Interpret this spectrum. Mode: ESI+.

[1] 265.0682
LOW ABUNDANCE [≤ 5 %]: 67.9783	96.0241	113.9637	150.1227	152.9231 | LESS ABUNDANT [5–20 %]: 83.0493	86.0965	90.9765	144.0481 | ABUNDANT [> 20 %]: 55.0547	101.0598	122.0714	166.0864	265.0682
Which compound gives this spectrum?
Best ion formula, uncertain: C11H14NaO6+. This ion alone may not settle the call. Elutes at 1.3 min.

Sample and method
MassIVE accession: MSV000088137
